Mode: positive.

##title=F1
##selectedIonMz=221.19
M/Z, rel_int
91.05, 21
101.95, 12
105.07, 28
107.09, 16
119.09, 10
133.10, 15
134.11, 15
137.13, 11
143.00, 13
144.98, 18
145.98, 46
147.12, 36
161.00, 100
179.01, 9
Ion formula probably C15H25O+. tR 3.6 min.

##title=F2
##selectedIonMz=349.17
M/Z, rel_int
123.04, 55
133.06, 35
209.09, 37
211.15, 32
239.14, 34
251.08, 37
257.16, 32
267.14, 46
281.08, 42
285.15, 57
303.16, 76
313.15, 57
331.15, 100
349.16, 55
Ion C19H25O6+, likely [M+H]+ of C19H24O6; structure open. tR 2.6 min.

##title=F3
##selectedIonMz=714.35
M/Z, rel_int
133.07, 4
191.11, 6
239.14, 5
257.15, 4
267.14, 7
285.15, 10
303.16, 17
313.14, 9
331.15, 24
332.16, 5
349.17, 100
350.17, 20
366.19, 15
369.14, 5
Ion formula probably C38H52NO12+. tR 2.6 min.

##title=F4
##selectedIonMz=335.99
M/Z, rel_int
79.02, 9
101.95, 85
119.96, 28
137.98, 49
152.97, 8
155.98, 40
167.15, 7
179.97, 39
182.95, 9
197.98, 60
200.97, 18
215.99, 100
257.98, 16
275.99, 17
Reads as inorganic or metal-containing ion. tR 2.9 min.

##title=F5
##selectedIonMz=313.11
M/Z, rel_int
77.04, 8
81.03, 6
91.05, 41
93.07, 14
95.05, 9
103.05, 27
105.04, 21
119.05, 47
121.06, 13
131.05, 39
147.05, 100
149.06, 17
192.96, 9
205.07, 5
Ion C18H17O5+, likely [M+H]+ of C18H16O5; structure open. tR 2.3 min.

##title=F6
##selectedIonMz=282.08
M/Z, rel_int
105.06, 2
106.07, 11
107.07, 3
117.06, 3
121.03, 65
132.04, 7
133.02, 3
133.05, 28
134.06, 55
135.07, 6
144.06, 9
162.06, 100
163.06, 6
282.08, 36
Ion formula probably C16H12NO4+. tR 2.5 min.
Candidates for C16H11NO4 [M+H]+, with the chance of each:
- O=C1OC(c2ccccc2O)=NC1=Cc1ccc(O)cc1, p=0.15
- 2-hydroxy-N-(2-oxochromen-6-yl)benzamide, O=C(Nc1ccc2oc(=O)ccc2c1)c1ccccc1O, p=0.05
- other, p=0.80

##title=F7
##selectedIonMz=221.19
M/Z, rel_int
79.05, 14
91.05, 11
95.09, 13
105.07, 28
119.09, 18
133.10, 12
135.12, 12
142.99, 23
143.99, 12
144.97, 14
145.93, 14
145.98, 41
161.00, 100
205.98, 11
Ion formula probably C15H25O+. tR 2.8 min.

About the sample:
MS platform: Maxis II HD Bruker q-TOF
Study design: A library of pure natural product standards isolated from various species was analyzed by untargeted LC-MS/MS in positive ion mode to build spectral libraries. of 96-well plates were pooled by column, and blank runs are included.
Run type: standard
Project: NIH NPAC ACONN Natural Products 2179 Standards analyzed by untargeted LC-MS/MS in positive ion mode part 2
